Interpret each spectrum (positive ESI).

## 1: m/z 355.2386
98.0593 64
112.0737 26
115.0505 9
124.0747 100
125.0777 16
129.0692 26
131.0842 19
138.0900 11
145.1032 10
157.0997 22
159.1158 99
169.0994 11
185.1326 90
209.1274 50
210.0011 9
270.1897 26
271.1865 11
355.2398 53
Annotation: Best ion formula, uncertain: C22H31N2O2+. This scan alone may not settle the call. RT = 3.7 min

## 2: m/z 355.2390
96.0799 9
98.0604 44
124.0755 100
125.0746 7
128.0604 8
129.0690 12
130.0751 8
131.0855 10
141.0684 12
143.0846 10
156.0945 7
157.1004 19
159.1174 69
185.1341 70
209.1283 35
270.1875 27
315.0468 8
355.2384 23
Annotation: Best ion formula, uncertain: C22H31N2O2+. (p = 0.77). RT = 3.6 min.
Fragment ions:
m/z 355.2384 C22H31N2O2+ precursor
m/z 270.1875 C18H24NO+ (C4H7NO lost)
m/z 209.1283 C11H17N2O2+
m/z 159.1174 C12H15+
m/z 131.0855 C10H11+
m/z 124.0755 C7H10NO+
m/z 98.0604 C5H8NO+

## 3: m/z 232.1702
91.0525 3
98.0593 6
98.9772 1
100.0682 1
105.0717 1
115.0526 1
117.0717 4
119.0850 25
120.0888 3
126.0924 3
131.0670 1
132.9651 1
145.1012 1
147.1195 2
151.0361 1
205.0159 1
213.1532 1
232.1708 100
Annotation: Ion formula C15H22NO+; adduct and structure open. This scan alone may not settle the call. (p = 0.96). RT = 3.9 min.
Fragment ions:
m/z 232.1708 C15H22NO+ precursor
m/z 126.0924 C7H12NO+
m/z 119.0850 C9H11+
m/z 98.0593 C5H8NO+

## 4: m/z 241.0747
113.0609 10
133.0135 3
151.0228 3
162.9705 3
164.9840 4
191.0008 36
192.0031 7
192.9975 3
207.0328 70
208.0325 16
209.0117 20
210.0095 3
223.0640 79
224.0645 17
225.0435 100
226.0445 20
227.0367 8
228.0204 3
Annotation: Reads as siloxane background ion. (p = 0.95). RT = 3.6 min

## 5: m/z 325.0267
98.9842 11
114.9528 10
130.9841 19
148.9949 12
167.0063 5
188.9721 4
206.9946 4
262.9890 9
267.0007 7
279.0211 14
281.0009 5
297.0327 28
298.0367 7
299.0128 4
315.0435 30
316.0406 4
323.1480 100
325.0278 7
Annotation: Reads as siloxane background ion. This scan alone may not settle the call. (p = 0.93). RT = 3.9 min

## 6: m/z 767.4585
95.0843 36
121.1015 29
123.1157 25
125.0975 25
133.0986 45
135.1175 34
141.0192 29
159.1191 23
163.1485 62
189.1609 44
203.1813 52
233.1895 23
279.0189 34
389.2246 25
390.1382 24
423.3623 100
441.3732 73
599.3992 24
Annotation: Ion formula C41H67O13+; adduct and structure open. RT = 3.8 min

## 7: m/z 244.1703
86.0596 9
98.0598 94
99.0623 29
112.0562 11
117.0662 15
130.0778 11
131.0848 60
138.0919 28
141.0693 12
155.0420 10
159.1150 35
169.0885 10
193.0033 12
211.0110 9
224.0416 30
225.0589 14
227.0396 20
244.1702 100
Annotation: Ion C16H22NO+, likely [M+H]+ of C16H21NO; structure open. (p = 0.79). RT = 4.0 min.
Fragment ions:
m/z 244.1702 C16H22NO+ precursor
m/z 169.0885 C12H11N+•
m/z 141.0693 C11H9+
m/z 138.0919 C8H12NO+
m/z 131.0848 C10H11+
m/z 130.0778 C10H10+•
m/z 98.0598 C5H8NO+
m/z 86.0596 C4H8NO+

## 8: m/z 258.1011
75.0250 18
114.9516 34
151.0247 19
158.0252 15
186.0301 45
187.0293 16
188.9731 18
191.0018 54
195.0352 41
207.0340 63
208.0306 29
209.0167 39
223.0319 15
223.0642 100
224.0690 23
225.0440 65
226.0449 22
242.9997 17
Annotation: Reads as siloxane background ion. (p = 0.95). RT = 3.8 min

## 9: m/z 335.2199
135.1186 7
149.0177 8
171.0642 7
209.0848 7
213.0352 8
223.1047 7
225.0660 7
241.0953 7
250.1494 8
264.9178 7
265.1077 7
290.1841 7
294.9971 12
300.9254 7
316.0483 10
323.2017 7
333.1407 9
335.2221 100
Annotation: Best ion formula, uncertain: C20H31O4+. This scan alone may not settle the call. RT = 3.9 min

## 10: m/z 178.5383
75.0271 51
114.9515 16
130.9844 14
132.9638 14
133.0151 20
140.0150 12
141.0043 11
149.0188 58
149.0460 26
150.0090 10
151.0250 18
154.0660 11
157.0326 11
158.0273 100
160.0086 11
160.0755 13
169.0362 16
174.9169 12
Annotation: Not annotated. RT = 3.7 min

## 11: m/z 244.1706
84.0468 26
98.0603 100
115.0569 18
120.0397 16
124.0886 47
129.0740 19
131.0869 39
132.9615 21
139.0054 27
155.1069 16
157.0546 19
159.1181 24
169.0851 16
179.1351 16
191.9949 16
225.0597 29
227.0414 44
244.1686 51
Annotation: Best ion formula, uncertain: C16H22NO+. Much of the strong signal is not assigned to this ion. RT = 4.0 min

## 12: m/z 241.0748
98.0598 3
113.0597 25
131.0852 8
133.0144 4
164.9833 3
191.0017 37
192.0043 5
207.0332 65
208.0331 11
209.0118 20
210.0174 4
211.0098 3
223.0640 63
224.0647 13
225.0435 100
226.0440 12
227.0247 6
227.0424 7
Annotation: Reads as siloxane background ion. (p = 0.95). RT = 3.6 min

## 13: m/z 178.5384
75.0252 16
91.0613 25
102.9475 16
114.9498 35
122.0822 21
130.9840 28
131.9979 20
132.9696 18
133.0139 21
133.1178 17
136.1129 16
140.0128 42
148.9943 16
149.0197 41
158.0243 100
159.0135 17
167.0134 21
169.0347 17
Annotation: Unassigned. RT = 3.8 min

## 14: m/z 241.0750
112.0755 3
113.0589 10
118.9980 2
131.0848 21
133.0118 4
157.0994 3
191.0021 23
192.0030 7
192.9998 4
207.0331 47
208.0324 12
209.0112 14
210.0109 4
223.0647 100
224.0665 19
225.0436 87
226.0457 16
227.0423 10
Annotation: Reads as siloxane background ion. (p = 0.95). RT = 3.6 min

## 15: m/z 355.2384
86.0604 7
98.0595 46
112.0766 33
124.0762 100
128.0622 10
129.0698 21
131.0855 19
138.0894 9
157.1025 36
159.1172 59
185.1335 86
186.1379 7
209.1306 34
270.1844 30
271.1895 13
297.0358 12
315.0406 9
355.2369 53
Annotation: Best ion formula, uncertain: C22H31N2O2+. (p = 0.77). RT = 3.7 min.
Fragment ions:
m/z 355.2369 C22H31N2O2+ precursor
m/z 270.1844 C18H24NO+ (C4H7NO lost)
m/z 185.1335 C14H17+
m/z 159.1172 C12H15+
m/z 157.1025 C12H13+
m/z 131.0855 C10H11+
m/z 129.0698 C10H9+
m/z 124.0762 C7H10NO+
m/z 112.0766 C6H10NO+
m/z 98.0595 C5H8NO+
m/z 86.0604 C4H8NO+

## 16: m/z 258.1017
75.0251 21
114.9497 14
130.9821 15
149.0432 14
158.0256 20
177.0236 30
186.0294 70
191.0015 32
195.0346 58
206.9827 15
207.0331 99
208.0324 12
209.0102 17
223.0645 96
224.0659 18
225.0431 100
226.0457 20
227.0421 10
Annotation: Reads as siloxane background ion. (p = 0.95). RT = 3.7 min

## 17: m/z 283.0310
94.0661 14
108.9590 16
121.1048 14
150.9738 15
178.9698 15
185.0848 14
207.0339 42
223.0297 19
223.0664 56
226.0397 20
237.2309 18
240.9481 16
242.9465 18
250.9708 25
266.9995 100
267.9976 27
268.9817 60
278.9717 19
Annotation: Reads as inorganic or metal-containing ion. This scan alone may not settle the call. (p = 0.78). RT = 3.8 min

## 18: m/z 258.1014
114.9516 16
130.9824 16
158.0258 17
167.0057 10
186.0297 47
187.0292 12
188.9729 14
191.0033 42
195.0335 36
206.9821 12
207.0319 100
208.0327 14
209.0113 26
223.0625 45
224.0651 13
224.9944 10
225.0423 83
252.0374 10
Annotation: Reads as siloxane background ion. (p = 0.95). RT = 3.7 min

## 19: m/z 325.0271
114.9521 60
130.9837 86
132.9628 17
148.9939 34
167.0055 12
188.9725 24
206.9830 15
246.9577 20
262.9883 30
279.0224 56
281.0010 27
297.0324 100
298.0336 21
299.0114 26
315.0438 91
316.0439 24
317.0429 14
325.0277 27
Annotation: Likely calcium adduct ion: CaC9H17O8S+. (p = 0.61). RT = 3.6 min

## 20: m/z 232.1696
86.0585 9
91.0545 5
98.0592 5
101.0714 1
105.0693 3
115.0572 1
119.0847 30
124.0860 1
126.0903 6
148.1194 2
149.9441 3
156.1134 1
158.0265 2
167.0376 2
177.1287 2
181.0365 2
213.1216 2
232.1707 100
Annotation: Ion formula C15H22NO+; adduct and structure open. This scan alone may not settle the call. RT = 3.8 min

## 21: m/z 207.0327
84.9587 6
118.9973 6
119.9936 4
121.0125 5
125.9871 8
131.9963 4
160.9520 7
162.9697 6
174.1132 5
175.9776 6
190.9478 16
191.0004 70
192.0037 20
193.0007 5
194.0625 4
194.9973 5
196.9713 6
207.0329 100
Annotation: Unassigned. RT = 4.0 min

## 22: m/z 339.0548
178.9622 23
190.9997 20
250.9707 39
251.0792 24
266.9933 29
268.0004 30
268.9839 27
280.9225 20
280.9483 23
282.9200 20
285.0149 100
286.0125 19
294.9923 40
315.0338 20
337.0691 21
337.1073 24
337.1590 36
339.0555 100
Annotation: Unassigned. RT = 3.8 min

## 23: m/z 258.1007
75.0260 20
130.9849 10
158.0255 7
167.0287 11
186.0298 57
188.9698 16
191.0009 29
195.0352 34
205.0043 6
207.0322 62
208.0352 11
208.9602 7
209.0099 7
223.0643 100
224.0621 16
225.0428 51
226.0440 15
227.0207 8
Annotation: Reads as siloxane background ion. (p = 0.95). RT = 3.8 min

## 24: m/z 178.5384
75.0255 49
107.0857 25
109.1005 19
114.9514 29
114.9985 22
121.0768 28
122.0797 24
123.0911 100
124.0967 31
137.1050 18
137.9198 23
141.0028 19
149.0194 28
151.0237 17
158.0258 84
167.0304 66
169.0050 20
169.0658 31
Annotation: Unknown. RT = 3.8 min

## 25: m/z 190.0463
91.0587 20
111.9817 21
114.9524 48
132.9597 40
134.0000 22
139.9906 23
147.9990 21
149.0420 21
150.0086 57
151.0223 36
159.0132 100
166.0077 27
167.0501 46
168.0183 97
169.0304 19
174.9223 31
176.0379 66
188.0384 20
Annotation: Mass differences fit C3H6 to 147.9990. RT = 3.9 min

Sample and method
Source: Eggerthella lenta
Acquired on: maXis
Preparation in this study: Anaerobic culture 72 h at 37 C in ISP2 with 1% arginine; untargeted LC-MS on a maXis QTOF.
Run details: strain: A2; method: maXis; setting: anaerobic, 37 C; medium: ISP2 with 1% arginine; time: 72 h
Title: UCSF E lenta cultures of 30 isolates
Tags: culture
